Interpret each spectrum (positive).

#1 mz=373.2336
210.1489 <100.0%> = C12H20NO2+
337.2123 <35.1%> = C18H29N2O4+ loss of 2 H2O
114.0914 <32.3%> = C6H12NO+
182.1541 <28.0%> = C11H20NO+
355.2235 <27.8%> = C18H31N2O5+ loss of H2O
228.1596 <26.5%> = C12H22NO3+
100.1121 <17.1%> = C6H14N+
128.0706 <13.2%> = C6H10NO2+
111.0442 <8.7%> = C6H7O2+
140.0706 <6.8%> = C7H10NO2+
227.1753 <6.3%> = C12H23N2O2+
242.1392 <6.1%> = C12H20NO4+
245.1857 <5.8%> = C12H25N2O3+
338.1302 <5.2%>
292.1252 <3.5%>
320.1201 <3.1%>
109.0648 <3.1%>
Annotation?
Tentatively O=C(O)CCCCC(=O)NCCCCCCNC(=O)CCCCC(=O)O or a related isomer (C18H32N2O6, [M+H]+). tR 272 s.
Ranked candidates for C18H32N2O6 [M+H]+: O=C(O)CCCCC(=O)NCCCCCCNC(=O)CCCCC(=O)O (0.25); none of these (0.75)

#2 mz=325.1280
325.1292 <100.0%> = precursor
307.1213 <67.0%>
261.1127 <66.3%> = C15H17O4+ loss of CH2O2 + H2O
289.1082 <45.5%> = C16H17O5+ loss of 2 H2O
279.1243 <41.5%>
215.1064 <40.4%> = C14H15O2+
233.1156 <38.7%>
243.1023 <38.7%> = C15H15O3+ loss of CH6O4
219.1008 <35.1%> = C13H15O3+
173.0962 <33.7%> = C12H13O+
201.0906 <30.0%> = C13H13O2+
308.1132 <29.0%>
187.1116 <28.8%> = C13H15O+
217.1221 <27.9%> = C14H17O2+
307.1577 <26.3%>
243.1383 <24.4%>
289.1438 <23.7%>
191.1063 <23.5%> = C12H15O2+
147.0806 <21.3%> = C10H11O+
265.1088 <21.1%>
177.0910 <20.7%> = C11H13O2+
189.0904 <20.6%> = C12H13O2+
159.0810 <19.7%> = C11H11O+
119.0853 <19.6%> = C9H11+
175.1117 <19.5%> = C12H15O+
271.0968 <19.1%> = C16H15O4+ loss of 3 H2O
203.1060 <19.0%> = C13H15O2+
163.0753 <18.8%> = C10H11O2+
Identity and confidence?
C16H21O7+; most likely C16H20O7 as [M+H]+. No structure assigned. tR 251 s.

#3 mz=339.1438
339.1440 <100.0%> = precursor
321.1371 <54.1%>
275.1280 <43.5%> = C16H19O4+ loss of CH2O2 + H2O
303.1234 <35.9%> = C17H19O5+ loss of 2 H2O
257.1162 <31.7%>
293.1400 <27.8%>
229.1223 <27.4%> = C15H17O2+
187.1117 <25.2%> = C13H15O+
321.0961 <25.2%>
215.1066 <23.3%> = C14H15O2+
173.0962 <21.7%> = C12H13O+
322.1300 <20.6%>
247.1338 <20.2%> = C15H19O3+ loss of C2H4O4
159.1167 <19.2%> = C12H15+
201.0906 <18.9%> = C13H13O2+
261.1133 <18.6%> = C15H17O4+ loss of C2H6O3
233.1152 <18.2%>
157.1013 <17.7%> = C12H13+
145.1011 <17.6%> = C11H13+
307.1277 <17.0%>
175.1111 <16.8%> = C12H15O+
219.1011 <16.7%> = C13H15O3+
293.1027 <16.7%> = C15H17O6+ loss of C2H6O
275.0921 <16.6%> = C15H15O5+ loss of C2H8O2
201.1274 <16.6%> = C14H17O+
161.0960 <16.3%> = C11H13O+
105.0701 <15.7%> = C8H9+
159.0809 <15.7%> = C11H11O+
Best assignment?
C17H23O7+; most likely C17H22O7 as [M+H]+. No structure assigned. tR 262 s.

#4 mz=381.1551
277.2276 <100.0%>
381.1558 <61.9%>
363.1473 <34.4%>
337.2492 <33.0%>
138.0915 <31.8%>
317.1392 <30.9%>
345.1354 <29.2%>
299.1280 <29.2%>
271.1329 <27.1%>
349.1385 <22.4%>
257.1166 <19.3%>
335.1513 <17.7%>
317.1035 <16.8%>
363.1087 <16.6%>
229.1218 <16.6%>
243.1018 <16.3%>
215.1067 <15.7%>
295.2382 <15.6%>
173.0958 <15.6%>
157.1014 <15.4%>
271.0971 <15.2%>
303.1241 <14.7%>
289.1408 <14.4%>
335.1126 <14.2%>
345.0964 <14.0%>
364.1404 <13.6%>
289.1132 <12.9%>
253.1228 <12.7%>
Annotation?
Ion formula C19H25O8+; adduct and structure open. This scan alone may not settle the call. tR 257 s.

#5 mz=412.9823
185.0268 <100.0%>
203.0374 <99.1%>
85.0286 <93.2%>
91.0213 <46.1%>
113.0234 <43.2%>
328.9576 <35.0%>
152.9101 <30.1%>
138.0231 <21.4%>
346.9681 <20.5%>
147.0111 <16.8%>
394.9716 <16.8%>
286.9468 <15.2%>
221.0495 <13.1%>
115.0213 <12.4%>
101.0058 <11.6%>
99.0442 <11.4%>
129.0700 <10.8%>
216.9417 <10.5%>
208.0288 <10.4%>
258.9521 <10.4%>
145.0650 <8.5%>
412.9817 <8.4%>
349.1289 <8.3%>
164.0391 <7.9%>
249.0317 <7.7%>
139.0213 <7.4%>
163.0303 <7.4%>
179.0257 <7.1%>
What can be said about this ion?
Reads as metal adduct ion. tR 271 s.

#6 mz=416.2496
117.0547 <100.0%> = C5H9O3+
89.0598 <29.7%> = C4H9O2+
133.0860 <23.6%> = C6H13O3+
161.0810 <10.8%> = C7H13O4+
399.2217 <7.9%> = C17H35O10+ loss of NH3
177.1122 <6.8%> = C8H17O4+
416.2533 <5.1%> = precursor
381.1559 <4.9%>
381.1181 <4.9%>
363.1448 <4.5%>
335.1499 <3.5%>
345.1338 <3.5%>
317.1386 <3.4%>
335.1127 <3.3%>
87.0442 <3.2%>
What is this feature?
Tentatively COC(=O)COCCOCCOCCOCCOCCOCCOCCO or a related isomer (C17H34O10, [M+NH4]+). Class: Carboxylic acids and derivatives. tR 262 s.
Ranked candidates for C17H34O10 [M+NH4]+: COC(=O)COCCOCCOCCOCCOCCOCCOCCO (0.38); none of these (0.62)

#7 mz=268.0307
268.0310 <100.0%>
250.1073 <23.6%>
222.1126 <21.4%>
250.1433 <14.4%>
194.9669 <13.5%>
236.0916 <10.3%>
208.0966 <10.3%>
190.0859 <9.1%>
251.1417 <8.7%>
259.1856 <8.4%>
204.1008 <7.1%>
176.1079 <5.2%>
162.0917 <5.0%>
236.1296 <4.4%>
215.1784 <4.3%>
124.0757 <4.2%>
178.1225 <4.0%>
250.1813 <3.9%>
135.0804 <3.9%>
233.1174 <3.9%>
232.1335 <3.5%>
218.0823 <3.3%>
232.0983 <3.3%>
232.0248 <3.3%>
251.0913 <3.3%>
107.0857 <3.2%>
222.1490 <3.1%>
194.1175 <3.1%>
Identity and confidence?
No formula scored well. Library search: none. tR 260 s.

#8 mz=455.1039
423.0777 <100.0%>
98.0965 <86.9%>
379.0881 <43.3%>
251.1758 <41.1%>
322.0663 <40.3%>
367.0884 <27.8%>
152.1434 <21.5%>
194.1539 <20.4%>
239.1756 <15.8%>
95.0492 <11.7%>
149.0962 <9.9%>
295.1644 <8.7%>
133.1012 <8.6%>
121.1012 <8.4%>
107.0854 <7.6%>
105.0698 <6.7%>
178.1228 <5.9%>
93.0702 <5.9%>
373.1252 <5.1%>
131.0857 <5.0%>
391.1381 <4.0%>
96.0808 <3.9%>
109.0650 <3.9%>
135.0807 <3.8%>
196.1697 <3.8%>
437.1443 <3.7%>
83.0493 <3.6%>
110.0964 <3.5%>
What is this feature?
Mass differences fit CH4O to 423.0777. By mass alone: 152.1434 C10H18N+, 149.0962 C10H13O+, 133.1012 C10H13+, 131.0857 C10H11+, 121.1012 C9H13+, 107.0854 C8H11+, 105.0698 C8H9+, 98.0965 C6H12N+, 95.0492 C6H7O+, 93.0702 C7H9+. No formula scored well. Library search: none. tR 254 s.

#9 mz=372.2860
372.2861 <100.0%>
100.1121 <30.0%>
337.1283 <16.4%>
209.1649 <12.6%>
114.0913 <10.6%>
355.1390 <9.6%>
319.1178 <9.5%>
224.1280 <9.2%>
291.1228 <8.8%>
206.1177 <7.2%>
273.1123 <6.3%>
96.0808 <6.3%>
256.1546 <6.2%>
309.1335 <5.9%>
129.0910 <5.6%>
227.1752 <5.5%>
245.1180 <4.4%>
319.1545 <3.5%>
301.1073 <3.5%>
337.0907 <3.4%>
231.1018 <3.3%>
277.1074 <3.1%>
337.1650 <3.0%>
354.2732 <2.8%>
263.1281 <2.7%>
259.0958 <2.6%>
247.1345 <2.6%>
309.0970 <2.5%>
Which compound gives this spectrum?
Ion formula probably C19H38N3O4+. tR 252 s.

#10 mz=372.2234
117.0547 <100.0%> = C5H9O3+
372.2198 <43.0%> = precursor
89.0599 <30.2%> = C4H9O2+
337.1302 <28.2%>
133.0860 <25.1%> = C6H13O3+
319.1195 <19.5%>
291.1241 <16.7%>
355.1410 <16.2%>
355.1979 <12.2%>
273.1135 <12.1%>
309.1351 <11.3%>
161.0811 <10.5%> = C7H13O4+
263.1292 <7.4%>
177.1128 <7.2%> = C8H17O4+
245.1177 <6.8%>
337.0920 <6.5%>
231.1018 <6.4%>
277.1086 <6.0%>
319.1557 <5.8%>
337.1654 <5.8%>
301.1086 <5.4%>
309.0988 <4.5%>
291.0874 <4.4%>
189.0907 <4.2%> = C12H13O2+
203.1069 <4.0%> = C13H15O2+
259.0967 <3.8%>
227.1069 <3.7%>
87.0442 <3.6%>
Identity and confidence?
Tentatively COC(=O)COCCOCCOCCOCCOCCOCCO or a related isomer (C15H30O9, [M+NH4]+). tR 248 s.
Ranked candidates for C15H30O9 [M+NH4]+: COC(=O)COCCOCCOCCOCCOCCOCCO (0.17); O=C(O)CCOCCOCCOCCOCCOCCOCCO (0.04); none of these (0.79)

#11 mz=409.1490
409.1482 <100.0%> = precursor
391.1378 <48.8%> = C20H23O8+ loss of H2O
345.1343 <34.3%> = C19H21O6+ loss of CH2O2 + H2O
373.1289 <32.2%> = C20H21O7+ loss of 2 H2O
137.0598 <29.6%> = C8H9O2+
299.1279 <23.2%> = C18H19O4+
327.1229 <22.2%> = C19H19O5+ loss of CH6O4
279.2140 <21.7%>
253.1241 <20.2%>
391.2666 <20.1%>
257.1172 <18.0%> = C16H17O3+
285.1124 <17.4%> = C17H17O4+
303.1226 <17.2%> = C17H19O5+
271.1327 <17.0%> = C17H19O3+
363.1459 <16.9%>
281.1173 <16.6%> = C18H17O3+
331.1198 <16.2%>
373.1681 <16.0%>
243.1015 <15.1%> = C15H15O3+
239.1068 <14.7%> = C16H15O2+
159.0808 <14.3%> = C11H11O+
105.0700 <14.0%> = C8H9+
349.1321 <13.5%>
283.1325 <13.5%> = C18H19O3+
327.1602 <13.5%>
135.0803 <13.2%> = C9H11O+
211.1122 <13.1%> = C15H15O+
345.1710 <12.9%>
Best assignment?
Tentatively Eurycomanone, C=C1C(O)C2(O)OCC34C(CC5C(C)=CC(=O)C(O)C5(C)C23)OC(=O)C(O)C14O or a related isomer (C20H24O9, [M+H]+). tR 266 s.
Ranked candidates for C20H24O9 [M+H]+: Eurycomanone, C=C1C(O)C2(O)OCC34C(CC5C(C)=CC(=O)C(O)C5(C)C23)OC(=O)C(O)C14O (0.09); CC1=CC(=O)C(O)C2(C)C1CC1OC(=O)C(O)C3(O)C(C)C4(O)C(=O)OCC13C42 (0.04); none of these (0.87)

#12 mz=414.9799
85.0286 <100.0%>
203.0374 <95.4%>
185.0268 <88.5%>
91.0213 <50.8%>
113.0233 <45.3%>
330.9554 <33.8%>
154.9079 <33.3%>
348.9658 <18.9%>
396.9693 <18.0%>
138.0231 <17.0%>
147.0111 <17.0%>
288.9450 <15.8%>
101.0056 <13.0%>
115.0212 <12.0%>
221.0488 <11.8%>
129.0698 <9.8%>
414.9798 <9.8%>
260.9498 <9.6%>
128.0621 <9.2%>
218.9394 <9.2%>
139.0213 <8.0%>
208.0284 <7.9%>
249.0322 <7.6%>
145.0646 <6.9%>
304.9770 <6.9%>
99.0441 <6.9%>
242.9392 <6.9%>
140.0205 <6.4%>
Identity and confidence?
Mass differences fit H2O to 396.9693. By mass alone: 129.0698 C10H9+, 113.0233 C5H5O3+, 99.0441 C5H7O2+, 85.0286 C4H5O2+. No formula scored well. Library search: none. tR 270 s.

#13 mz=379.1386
379.1388 <100.0%> = precursor
361.1310 <36.8%>
315.1236 <29.0%> = C18H19O5+ loss of CH2O2 + H2O
361.1703 <22.4%>
333.1355 <22.2%>
269.1177 <17.4%> = C17H17O3+
343.1173 <16.4%> = C19H19O6+ loss of 2 H2O
287.1288 <16.0%> = C17H19O4+ loss of C2H4O4
297.1122 <15.3%> = C18H17O4+ loss of CH6O4
241.1226 <14.8%> = C16H17O2+
343.1548 <14.4%>
227.1071 <13.4%> = C15H15O2+
273.1123 <12.7%> = C16H17O4+
315.1592 <12.7%>
211.1122 <12.5%> = C15H15O+
199.1120 <11.7%> = C14H15O+
297.1483 <11.2%>
255.1012 <11.1%> = C16H15O3+
109.0648 <11.0%> = C7H9O+
157.1011 <10.7%> = C12H13+
255.1385 <10.6%> = C17H19O2+
259.1331 <10.2%> = C16H19O3+
301.1102 <9.8%>
347.1212 <9.7%>
229.1227 <9.6%> = C15H17O2+
159.0802 <9.5%> = C11H11O+
213.0912 <9.4%> = C14H13O2+
161.0964 <9.1%> = C11H13O+
Annotation?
Ion formula C19H23O8+; adduct and structure open. tR 260 s.

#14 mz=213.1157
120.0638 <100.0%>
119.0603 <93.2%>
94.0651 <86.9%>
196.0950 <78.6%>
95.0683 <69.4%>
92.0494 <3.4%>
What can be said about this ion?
By mass alone: 94.0651 C6H8N+. No formula scored well. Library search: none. tR 248 s.

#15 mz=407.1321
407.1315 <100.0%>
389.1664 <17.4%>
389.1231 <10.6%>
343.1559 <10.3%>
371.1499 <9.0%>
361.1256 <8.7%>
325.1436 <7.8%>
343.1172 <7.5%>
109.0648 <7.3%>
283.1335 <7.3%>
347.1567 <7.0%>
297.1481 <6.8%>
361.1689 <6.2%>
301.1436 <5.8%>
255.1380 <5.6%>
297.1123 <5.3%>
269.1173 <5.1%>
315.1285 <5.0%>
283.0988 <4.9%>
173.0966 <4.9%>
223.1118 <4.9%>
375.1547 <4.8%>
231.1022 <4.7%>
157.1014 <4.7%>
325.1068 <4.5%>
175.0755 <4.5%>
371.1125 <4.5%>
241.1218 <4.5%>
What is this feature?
Mass differences fit CH2O2 to 361.1256, CH2O2 + H2O to 343.1172. By mass alone: 157.1014 C12H13+, 109.0648 C7H9O+. No formula scored well. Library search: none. tR 274 s.

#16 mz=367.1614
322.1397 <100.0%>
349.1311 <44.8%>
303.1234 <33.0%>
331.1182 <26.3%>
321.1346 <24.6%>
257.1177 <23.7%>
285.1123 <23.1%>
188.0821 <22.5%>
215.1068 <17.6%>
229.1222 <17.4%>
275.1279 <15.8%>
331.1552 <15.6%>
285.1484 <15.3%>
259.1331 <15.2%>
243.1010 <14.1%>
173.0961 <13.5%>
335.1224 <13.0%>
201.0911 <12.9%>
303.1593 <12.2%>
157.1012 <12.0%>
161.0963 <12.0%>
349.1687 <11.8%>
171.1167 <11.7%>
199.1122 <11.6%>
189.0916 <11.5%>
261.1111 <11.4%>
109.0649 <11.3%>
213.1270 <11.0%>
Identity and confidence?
Ion formula probably C16H23N4O6+. This scan alone may not settle the call. tR 261 s.

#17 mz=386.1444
351.1442 <100.0%>
333.1332 <76.3%>
351.1067 <65.7%> = C17H19O8+ loss of H2O + NH3
305.1381 <47.3%>
287.1277 <47.1%>
369.1557 <45.3%>
369.1172 <44.8%> = C17H21O9+ loss of NH3
305.1020 <39.4%> = C16H17O6+ loss of CH7NO3
323.1124 <35.9%> = C16H19O7+ loss of CH5NO2
333.0967 <31.2%> = C17H17O7+ loss of 2 H2O + NH3
323.1493 <30.3%>
315.1231 <28.3%>
259.1329 <26.6%> = C16H19O3+
277.1068 <25.7%> = C15H17O5+
291.1226 <25.6%> = C16H19O5+ loss of CH5NO4
287.0913 <25.4%> = C16H15O5+ loss of CH9NO4
245.1176 <22.7%> = C15H17O3+
269.1172 <19.6%>
259.0970 <18.3%> = C15H15O4+
241.1219 <18.1%> = C16H17O2+
189.0899 <17.7%>
217.1209 <16.7%>
203.1067 <16.6%> = C13H15O2+
273.1121 <16.2%> = C16H17O4+
233.1171 <15.6%> = C14H17O3+
333.1699 <15.5%>
368.1304 <15.3%>
215.1072 <15.2%> = C14H15O2+
Identity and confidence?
C17H24NO9+; most likely C17H20O9 as [M+NH4]+. No structure assigned. tR 251 s.

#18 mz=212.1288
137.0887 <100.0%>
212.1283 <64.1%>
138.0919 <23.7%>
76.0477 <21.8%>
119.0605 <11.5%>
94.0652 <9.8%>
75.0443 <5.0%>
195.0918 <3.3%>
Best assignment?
Ion formula probably C11H18NO3+. This scan alone may not settle the call. Some main peaks are unassigned, so the spectrum may be mixed. tR 267 s.

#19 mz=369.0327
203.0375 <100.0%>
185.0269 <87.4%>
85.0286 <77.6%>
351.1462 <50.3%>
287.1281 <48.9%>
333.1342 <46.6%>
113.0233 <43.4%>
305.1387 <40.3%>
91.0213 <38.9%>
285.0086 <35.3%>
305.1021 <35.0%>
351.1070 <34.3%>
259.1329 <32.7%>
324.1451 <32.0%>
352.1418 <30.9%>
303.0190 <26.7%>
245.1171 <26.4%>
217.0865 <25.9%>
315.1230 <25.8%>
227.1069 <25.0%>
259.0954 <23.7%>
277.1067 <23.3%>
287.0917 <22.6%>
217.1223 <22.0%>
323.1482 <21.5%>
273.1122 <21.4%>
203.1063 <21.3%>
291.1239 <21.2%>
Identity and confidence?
By mass alone: 113.0233 C5H5O3+, 85.0286 C4H5O2+. No formula scored well. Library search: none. tR 260 s.

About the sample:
Source given for the study: environmental samples
MS platform: Q Exactive
Extract: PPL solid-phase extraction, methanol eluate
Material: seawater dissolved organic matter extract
Setting: dark incubation experiment
Study: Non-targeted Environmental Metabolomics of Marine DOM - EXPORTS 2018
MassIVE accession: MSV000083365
